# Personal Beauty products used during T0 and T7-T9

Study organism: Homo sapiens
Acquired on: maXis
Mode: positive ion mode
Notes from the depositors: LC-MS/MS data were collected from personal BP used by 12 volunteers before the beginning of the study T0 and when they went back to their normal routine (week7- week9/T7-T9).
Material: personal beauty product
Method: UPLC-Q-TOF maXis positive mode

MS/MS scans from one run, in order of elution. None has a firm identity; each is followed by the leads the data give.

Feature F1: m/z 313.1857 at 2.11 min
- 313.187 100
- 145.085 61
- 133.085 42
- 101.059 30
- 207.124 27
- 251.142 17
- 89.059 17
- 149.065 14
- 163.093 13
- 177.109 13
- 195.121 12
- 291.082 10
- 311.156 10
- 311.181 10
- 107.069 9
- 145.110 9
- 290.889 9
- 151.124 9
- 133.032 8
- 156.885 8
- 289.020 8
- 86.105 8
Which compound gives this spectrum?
Fragments with one fitting formula: 151.124 C9H15N2+, 107.069 C4H11O3+, 89.059 C4H9O2+. Ranked ion formulas (unconfirmed): C13H29O8+ (score 0.20, explains 42%). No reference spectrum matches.

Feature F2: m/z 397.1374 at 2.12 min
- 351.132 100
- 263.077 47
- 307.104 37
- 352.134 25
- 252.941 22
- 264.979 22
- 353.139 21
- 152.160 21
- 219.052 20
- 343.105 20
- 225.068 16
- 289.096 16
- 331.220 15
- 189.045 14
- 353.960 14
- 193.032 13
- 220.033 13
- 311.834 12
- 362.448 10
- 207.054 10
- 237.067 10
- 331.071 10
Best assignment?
Mass differences fit CH2O2 to 351.132, 3 H2O to 343.105. No formula scored well. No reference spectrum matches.

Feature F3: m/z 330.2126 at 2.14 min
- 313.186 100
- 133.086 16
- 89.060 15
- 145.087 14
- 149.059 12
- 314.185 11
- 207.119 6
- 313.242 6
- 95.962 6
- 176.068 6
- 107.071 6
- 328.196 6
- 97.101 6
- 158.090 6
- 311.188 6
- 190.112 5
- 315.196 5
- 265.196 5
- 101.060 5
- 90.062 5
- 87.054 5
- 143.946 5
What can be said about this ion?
Mass differences fit NH3 to 313.186. Fragments with one fitting formula: 97.101 C7H13+, 89.060 C4H9O2+. No formula scored well. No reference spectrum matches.

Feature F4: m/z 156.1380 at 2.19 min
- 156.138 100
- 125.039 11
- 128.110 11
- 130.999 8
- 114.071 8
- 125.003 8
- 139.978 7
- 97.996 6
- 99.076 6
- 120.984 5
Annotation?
Best ion formula, uncertain: C9H18NO+. A better scan would help confirm this.

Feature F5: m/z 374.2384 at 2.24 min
- 357.213 100 = C15H33O9+ (loss of NH3)
- 358.212 37
- 133.085 28 = C6H13O3+
- 101.059 16 = C5H9O2+
- 145.086 14 = C7H13O3+
- 151.096 12 = C6H15O4+
- 189.113 11 = C9H17O4+
- 374.241 10 = precursor
- 147.097 10
- 89.059 9 = C4H9O2+
- 333.129 9
- 120.026 9
- 177.109 9
- 337.954 9
- 127.070 8
- 359.340 8
- 372.332 8
- 207.122 8
- 163.097 8 = C7H15O4+
- 205.077 8
- 359.222 8
- 340.216 7
Identity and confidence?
Best ion formula, uncertain: C15H36NO9+. This ion alone may not settle the call. Estimated probability 0.83.

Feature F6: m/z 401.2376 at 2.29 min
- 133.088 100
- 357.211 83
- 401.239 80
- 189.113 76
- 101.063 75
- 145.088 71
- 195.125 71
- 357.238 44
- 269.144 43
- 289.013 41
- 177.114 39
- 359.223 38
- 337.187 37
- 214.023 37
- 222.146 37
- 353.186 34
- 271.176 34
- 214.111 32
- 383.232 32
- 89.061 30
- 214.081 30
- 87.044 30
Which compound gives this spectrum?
The ion is C17H37O10+. A better scan would help confirm this. Some main peaks are unassigned, so the spectrum may be mixed.

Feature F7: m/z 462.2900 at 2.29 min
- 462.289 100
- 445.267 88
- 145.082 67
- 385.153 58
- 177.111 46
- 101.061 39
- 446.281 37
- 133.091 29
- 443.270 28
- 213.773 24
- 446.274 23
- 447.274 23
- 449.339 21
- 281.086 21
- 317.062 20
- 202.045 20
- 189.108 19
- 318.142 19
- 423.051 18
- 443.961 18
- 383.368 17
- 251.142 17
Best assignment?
The ion is C19H44NO11+. A better scan would help confirm this. Some main peaks are unassigned, so the spectrum may be mixed.

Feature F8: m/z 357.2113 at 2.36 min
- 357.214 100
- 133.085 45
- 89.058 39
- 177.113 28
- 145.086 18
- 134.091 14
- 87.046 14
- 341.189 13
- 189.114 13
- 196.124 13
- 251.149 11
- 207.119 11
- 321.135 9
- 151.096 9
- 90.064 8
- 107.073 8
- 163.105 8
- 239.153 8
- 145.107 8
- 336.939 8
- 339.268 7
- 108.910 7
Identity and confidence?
Best ion formula, uncertain: C15H33O9+.

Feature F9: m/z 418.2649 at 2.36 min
- 401.241 100 = C17H37O10+ (loss of NH3)
- 402.244 33
- 133.086 31 = C6H13O3+
- 403.245 15
- 89.059 13 = C4H9O2+
- 177.109 12
- 418.265 10 = precursor
- 101.060 9 = C5H9O2+
- 189.109 8
- 145.087 7 = C7H13O3+
- 195.121 7 = C8H19O5+
- 207.120 6
- 188.239 6
- 343.418 6
- 228.055 5
- 400.973 5
- 134.093 5
- 313.182 5
- 211.975 5
- 90.062 5
- 192.943 4
- 393.240 4
Best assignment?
Best ion formula, uncertain: C17H40NO10+. This ion alone may not settle the call. Estimated probability 0.90.

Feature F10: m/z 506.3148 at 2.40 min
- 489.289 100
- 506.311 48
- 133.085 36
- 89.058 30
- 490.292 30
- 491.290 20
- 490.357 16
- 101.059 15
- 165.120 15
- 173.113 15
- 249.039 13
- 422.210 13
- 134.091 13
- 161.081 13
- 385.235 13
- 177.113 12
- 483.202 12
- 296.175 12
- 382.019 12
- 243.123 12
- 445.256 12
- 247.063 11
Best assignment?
Mass differences fit NH3 to 489.289. Fragments with one fitting formula: 89.058 C4H9O2+. No formula scored well. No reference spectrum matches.

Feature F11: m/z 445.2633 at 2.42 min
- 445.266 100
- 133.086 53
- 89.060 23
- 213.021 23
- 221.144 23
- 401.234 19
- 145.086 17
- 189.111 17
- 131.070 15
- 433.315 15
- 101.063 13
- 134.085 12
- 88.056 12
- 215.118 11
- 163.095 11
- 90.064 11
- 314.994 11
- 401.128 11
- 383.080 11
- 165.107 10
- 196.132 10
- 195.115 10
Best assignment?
The ion is C19H41O11+. A better scan would help confirm this.

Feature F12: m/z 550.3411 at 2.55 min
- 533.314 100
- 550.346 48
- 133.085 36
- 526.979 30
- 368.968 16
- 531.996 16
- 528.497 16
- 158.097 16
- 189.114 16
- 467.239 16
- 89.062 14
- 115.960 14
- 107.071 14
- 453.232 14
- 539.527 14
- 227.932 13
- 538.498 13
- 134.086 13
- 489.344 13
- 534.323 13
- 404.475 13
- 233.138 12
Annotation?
Best ion formula, uncertain: C23H52NO13+. A better scan would help confirm this.

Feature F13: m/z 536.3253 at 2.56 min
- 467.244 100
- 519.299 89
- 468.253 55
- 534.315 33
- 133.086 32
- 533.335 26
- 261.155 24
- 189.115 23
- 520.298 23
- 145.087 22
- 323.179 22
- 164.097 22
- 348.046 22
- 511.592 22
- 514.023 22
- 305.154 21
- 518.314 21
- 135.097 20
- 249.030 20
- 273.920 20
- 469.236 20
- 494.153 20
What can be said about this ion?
Mass differences fit NH3 to 519.299, H2O to 518.314. No formula scored well. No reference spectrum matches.

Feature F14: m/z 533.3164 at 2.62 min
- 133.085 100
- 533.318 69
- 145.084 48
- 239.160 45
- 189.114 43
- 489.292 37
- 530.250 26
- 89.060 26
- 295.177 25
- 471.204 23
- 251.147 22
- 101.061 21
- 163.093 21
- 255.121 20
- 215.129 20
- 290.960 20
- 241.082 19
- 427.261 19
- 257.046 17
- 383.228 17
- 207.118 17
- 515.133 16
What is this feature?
Fragments with one fitting formula: 101.061 C5H9O2+, 89.060 C4H9O2+. No formula scored well. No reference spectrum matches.

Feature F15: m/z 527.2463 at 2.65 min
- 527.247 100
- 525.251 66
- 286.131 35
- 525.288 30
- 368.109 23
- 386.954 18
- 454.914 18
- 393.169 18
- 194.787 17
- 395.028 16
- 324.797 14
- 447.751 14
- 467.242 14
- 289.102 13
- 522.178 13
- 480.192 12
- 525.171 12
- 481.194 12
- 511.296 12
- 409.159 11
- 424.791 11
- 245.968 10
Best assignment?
Best ion formula, uncertain: C21H44KO12+. This ion alone may not settle the call.

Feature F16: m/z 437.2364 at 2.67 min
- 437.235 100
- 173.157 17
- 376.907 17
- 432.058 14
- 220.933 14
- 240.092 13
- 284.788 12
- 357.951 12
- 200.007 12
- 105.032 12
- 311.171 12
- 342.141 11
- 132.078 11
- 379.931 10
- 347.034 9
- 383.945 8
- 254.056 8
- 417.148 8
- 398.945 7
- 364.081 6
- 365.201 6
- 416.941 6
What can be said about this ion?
Best ion formula, uncertain: C18H38NaO10+. This ion alone may not settle the call.

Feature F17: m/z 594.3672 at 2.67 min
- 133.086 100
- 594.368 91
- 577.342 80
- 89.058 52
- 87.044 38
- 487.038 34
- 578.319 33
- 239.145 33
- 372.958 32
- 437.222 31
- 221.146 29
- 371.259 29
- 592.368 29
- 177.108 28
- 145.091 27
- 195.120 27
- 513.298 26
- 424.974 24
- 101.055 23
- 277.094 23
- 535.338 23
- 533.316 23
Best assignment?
Mass differences fit NH3 to 577.342. Fragments with one fitting formula: 89.058 C4H9O2+, 87.044 C4H7O2+. Ranked ion formulas (unconfirmed): C29H56NO9S+ (score 0.11, explains 64%). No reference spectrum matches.

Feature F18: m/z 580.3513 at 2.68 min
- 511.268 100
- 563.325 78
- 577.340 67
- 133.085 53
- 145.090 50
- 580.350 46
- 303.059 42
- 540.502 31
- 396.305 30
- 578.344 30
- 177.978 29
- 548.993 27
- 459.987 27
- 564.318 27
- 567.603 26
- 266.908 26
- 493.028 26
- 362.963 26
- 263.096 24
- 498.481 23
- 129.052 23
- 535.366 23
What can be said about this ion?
Mass differences fit NH3 to 563.325. No formula scored well. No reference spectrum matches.

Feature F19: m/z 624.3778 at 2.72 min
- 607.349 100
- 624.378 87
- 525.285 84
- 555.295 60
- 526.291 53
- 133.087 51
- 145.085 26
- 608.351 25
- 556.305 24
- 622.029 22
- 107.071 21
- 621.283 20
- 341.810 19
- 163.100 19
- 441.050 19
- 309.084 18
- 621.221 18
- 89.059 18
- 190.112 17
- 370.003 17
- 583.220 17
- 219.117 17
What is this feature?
Mass differences fit NH3 to 607.349. Fragments with one fitting formula: 89.059 C4H9O2+. Ranked ion formulas (unconfirmed): C33H54NO10+ (score 0.12, explains 61%). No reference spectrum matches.

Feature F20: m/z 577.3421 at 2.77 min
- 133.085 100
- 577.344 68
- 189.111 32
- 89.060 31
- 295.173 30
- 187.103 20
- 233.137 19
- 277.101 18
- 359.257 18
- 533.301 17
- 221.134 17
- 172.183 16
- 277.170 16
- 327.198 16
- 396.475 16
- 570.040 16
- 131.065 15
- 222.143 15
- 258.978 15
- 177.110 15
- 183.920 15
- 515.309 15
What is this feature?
Fragments with one fitting formula: 89.060 C4H9O2+. No formula scored well. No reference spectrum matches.

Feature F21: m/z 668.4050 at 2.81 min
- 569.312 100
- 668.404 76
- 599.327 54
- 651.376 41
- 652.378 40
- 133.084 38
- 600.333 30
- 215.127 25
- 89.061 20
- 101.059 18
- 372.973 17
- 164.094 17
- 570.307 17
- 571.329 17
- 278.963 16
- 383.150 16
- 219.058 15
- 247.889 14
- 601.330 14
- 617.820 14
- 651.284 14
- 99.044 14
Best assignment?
Mass differences fit NH3 to 651.376. Fragments with one fitting formula: 89.061 C4H9O2+. No formula scored well. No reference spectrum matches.

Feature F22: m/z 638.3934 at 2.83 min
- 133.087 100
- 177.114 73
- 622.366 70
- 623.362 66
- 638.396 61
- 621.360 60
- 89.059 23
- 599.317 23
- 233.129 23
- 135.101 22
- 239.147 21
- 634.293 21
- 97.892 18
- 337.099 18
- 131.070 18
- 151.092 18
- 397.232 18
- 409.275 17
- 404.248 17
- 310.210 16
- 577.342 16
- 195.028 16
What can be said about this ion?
Fragments with one fitting formula: 135.101 C6H15O3+, 89.059 C4H9O2+. No formula scored well. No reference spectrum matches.
